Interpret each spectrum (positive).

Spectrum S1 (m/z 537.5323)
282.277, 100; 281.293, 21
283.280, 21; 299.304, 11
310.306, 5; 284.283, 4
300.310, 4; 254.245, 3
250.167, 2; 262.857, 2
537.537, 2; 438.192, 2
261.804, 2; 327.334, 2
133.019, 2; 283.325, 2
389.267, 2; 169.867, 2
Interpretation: [M+H]+ of C34H68N2O2; a weak lead is N-[2-(hexadecanoylamino)ethyl]hexadecanamide, CCCCCCCCCCCCCCCC(=O)NCCNC(=O)CCCCCCCCCCCCCCC or something close to it. RT = 627 s.
Possible structures for C34H68N2O2 [M+H]+ (probability): N-[2-(hexadecanoylamino)ethyl]hexadecanamide, CCCCCCCCCCCCCCCC(=O)NCCNC(=O)CCCCCCCCCCCCCCC (65%); something else (35%)
Annotated peaks: 537.537 C34H69N2O2+ (precursor); 299.304 C18H39N2O+; 282.277 C18H36NO+; 281.293 C18H37N2+

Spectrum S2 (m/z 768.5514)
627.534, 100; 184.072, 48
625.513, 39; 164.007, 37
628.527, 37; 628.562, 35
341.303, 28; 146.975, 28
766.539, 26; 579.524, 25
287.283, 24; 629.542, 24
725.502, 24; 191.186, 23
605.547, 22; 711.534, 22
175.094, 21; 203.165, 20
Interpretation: Best ion formula, uncertain: C43H79NO8P+. A better scan would help confirm this. RT = 634 s.
Annotated peaks: 711.534 C41H76O7P+ (loss of C2H3NO); 628.562 C41H74NO3+; 628.527 C40H70NO4+; 627.534 C41H71O4+; 605.547 C39H73O4+; 341.303 C21H41O3+; 203.165 C11H23O3+

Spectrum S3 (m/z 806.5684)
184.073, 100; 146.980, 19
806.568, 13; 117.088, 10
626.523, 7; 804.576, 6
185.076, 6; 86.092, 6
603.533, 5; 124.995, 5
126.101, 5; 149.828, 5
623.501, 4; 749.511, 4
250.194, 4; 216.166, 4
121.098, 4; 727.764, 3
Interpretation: Likely the lipid PC 38:6 (C46H80NO8P, [M+H]+). RT = 637 s.
Annotated peaks: 806.568 C46H81NO8P+ (precursor); 749.511 C43H74O8P+ (loss of C3H7N); 603.533 C39H71O4+

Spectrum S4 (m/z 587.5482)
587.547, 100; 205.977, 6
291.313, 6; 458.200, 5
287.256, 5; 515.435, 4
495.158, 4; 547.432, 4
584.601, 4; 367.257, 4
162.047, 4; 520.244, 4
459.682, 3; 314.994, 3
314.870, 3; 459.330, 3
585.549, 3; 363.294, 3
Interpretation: Best ion formula, uncertain: C36H72N2NaO2+. Another ion of the same compound would help confirm this. RT = 647 s

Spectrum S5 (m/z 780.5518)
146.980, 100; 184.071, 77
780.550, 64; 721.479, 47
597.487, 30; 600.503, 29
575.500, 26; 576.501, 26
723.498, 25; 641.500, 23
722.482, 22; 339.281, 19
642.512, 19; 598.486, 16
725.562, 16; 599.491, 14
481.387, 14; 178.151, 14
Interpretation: Best ion formula, uncertain: C42H80NNaO8P+. Likely class: Glycerophospholipids. RT = 648 s.
Annotated peaks: 780.550 C42H80NNaO8P+ (precursor); 721.479 C39H71NaO8P+ (loss of C3H9N); 600.503 C33H72NNaO4P+

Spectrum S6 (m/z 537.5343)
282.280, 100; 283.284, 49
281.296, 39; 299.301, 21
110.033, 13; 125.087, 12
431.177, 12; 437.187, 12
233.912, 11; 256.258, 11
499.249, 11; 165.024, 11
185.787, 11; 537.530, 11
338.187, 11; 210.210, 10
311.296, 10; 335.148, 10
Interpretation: Best ion formula, uncertain: C34H69N2O2+. RT = 659 s.
Possible structures for C34H68N2O2 [M+H]+ (probability): N-[2-(hexadecanoylamino)ethyl]hexadecanamide, CCCCCCCCCCCCCCCC(=O)NCCNC(=O)CCCCCCCCCCCCCCC (29%); 2-hexyl-N-[2-(2-hexyldecanoylamino)ethyl]decanamide, CCCCCCCCC(CCCCCC)C(=O)NCCNC(=O)C(CCCCCC)CCCCCCCC (3%); something else (68%)
Annotated peaks: 537.530 C34H69N2O2+ (precursor); 282.280 C18H36NO+; 281.296 C18H37N2+

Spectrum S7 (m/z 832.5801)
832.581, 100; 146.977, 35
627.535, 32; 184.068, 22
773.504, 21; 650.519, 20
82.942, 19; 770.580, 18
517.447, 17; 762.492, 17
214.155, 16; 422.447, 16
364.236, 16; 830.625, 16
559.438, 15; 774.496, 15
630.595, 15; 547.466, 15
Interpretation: Best ion formula, uncertain: C46H84NNaO8P+. Another ion of the same compound would help confirm this. RT = 664 s.
Annotated peaks: 832.581 C46H84NNaO8P+ (precursor); 774.496 C42H74NNaO8P+ (loss of C4H10); 773.504 C43H75NaO8P+ (loss of C3H9N); 770.580 C45H82NNaO5P+ (loss of CH2O3); 559.438 C35H59O5+; 214.155 C13H21NNa+

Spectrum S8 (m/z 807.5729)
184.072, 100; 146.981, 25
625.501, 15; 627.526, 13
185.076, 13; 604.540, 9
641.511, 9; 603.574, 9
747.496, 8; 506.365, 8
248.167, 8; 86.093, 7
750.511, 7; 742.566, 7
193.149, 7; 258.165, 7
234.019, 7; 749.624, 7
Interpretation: A weak lead: PC 38:6, C46H80NO8P, [M+H]+. What was isolated is the M+1 isotope of that ion. RT = 668 s

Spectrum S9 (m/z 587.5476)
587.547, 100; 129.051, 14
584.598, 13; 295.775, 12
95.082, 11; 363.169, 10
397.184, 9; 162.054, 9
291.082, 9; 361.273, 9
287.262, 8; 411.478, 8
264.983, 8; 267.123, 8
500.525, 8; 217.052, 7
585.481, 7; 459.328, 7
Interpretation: Best ion formula, uncertain: C36H72N2NaO2+. Another ion of the same compound would help confirm this. RT = 681 s

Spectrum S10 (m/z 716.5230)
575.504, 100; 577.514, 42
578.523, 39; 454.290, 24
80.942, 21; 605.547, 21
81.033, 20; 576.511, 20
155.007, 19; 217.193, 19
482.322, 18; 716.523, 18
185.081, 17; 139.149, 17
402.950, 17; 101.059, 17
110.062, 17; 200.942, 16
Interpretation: Best ion formula, uncertain: C39H75NO8P+. Likely class: Glycerophospholipids. RT = 698 s.
Annotated peaks: 716.523 C39H75NO8P+ (precursor); 577.514 C37H69O4+; 576.511 C33H71NO4P+; 575.504 C37H67O4+; 482.322 C23H49NO7P+; 454.290 C21H45NO7P+; 217.193 C16H25+; 185.081 C9H13O4+; 139.149 C10H19+; 101.059 C5H9O2+; 81.033 C5H5O+

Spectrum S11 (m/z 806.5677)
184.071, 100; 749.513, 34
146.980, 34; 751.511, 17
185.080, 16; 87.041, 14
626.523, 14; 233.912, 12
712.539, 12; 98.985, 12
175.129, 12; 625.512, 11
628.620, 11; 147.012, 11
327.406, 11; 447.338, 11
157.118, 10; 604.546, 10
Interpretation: Best ion formula, uncertain: C46H81NO8P+. RT = 698 s

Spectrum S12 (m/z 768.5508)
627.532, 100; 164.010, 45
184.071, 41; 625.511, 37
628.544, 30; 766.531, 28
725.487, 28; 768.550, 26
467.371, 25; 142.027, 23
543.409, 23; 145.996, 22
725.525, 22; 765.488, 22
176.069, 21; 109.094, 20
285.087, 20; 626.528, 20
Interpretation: Best ion formula, uncertain: C43H79NO8P+. Likely class: Glycerophospholipids. RT = 705 s.
Annotated peaks: 768.550 C43H79NO8P+ (precursor); 627.532 C41H71O4+; 467.371 C28H51O5+; 285.087 C13H18O5P+; 176.069 C10H10NO2+; 164.010 C4H7NO4P+

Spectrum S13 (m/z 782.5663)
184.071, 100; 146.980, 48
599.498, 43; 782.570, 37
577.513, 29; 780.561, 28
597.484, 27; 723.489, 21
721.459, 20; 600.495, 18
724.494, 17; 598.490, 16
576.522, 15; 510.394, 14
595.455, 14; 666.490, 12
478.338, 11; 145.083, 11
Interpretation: Best ion formula, uncertain: C42H82NNaO8P+. Likely class: Glycerophospholipids. RT = 709 s.
Annotated peaks: 782.570 C42H82NNaO8P+ (precursor); 723.489 C39H73NaO8P+ (loss of C3H9N); 600.495 C36H67NNaO4+

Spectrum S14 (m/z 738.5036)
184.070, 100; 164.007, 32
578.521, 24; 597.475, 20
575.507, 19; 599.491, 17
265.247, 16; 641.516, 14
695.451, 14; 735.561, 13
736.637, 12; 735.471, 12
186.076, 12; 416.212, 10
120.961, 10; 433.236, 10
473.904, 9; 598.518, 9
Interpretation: Best ion formula, uncertain: C39H74NNaO8P+. Likely class: Glycerophospholipids. RT = 740 s.
Annotated peaks: 598.518 C37H69NNaO3+; 433.236 C21H38O7P+; 265.247 C16H34NaO+; 164.007 C2H8NNaO4P+

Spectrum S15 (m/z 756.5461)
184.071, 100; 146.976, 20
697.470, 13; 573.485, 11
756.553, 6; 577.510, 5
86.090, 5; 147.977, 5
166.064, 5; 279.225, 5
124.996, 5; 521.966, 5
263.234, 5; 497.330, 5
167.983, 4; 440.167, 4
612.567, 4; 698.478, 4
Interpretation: A weak lead: PC 34:2;O, C42H80NO9P, [M+H-H2O]+. A better scan would help confirm this. RT = 740 s.
Annotated peaks: 756.553 C42H79NO8P+ (precursor); 698.478 C38H69NO8P+ (loss of C4H10); 612.567 C41H74NO2+; 573.485 C37H65O4+; 263.234 C18H31O+; 166.064 C12H8N+

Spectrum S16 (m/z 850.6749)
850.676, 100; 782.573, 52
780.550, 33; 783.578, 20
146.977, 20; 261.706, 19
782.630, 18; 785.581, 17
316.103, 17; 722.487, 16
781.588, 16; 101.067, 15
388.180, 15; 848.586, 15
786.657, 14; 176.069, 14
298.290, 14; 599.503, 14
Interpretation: The ion is C48H93NNaO9+. Another ion of the same compound would help confirm this. Some main peaks are unassigned, so the spectrum may be mixed. RT = 757 s

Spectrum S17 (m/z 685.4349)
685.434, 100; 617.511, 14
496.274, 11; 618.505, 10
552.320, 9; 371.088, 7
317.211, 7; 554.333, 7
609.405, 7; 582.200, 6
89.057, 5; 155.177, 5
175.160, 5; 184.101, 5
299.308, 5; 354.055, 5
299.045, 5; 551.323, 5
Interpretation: The ion is C42H63NaO4P+. Another ion of the same compound would help confirm this. RT = 770 s

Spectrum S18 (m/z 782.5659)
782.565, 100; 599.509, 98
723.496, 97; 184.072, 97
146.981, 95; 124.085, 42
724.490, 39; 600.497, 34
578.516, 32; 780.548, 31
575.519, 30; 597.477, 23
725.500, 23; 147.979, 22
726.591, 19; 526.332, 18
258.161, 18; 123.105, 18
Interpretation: Best ion formula, uncertain: C42H82NNaO8P+. RT = 773 s.
Annotated peaks: 782.565 C42H82NNaO8P+ (precursor); 724.490 C38H72NNaO8P+ (loss of C4H10); 723.496 C39H73NaO8P+ (loss of C3H9N); 600.497 C36H67NNaO4+; 599.509 C34H73NaO4P+; 578.516 C36H68NO4+; 147.979 C3H3NO4P+

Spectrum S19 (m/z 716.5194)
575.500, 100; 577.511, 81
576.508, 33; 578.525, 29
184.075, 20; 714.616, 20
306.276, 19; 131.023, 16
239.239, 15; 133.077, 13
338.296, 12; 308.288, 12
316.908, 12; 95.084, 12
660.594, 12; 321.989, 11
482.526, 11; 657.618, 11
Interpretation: Best ion formula, uncertain: C39H75NO8P+. Likely class: Glycerophospholipids. RT = 779 s.
Annotated peaks: 576.508 C33H71NO4P+; 575.500 C37H67O4+; 482.526 C32H68NO+; 306.276 C20H36NO+; 95.084 C7H11+

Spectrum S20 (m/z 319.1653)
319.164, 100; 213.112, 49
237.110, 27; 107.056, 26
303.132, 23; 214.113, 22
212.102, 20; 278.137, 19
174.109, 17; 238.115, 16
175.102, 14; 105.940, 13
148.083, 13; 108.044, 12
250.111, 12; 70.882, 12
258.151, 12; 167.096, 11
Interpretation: Candidate ion formulas, none certain: C17H23N2O4+ 0.59. Under C17H23N2O4+: fragment formulas: 303.132 C16H19N2O4+, 278.137 C15H20NO4+, 237.110 C13H17O4+, 213.112 C11H17O4+, 108.044 C6H6NO+. RT = 786 s

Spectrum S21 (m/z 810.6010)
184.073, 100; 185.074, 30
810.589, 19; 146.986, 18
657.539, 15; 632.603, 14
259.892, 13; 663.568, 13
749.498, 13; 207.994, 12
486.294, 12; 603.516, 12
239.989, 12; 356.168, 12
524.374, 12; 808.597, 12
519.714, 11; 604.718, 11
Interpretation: Likely the lipid PC 38:4 (C46H84NO8P, [M+H]+). RT = 797 s.
Annotated peaks: 810.589 C46H85NO8P+ (precursor); 486.294 C25H45NO6P+; 239.989 C5H7NO8P+

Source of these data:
Mass spectrometer: maXis
This injection: run type: blank
Study: 3D WinCF Tubes
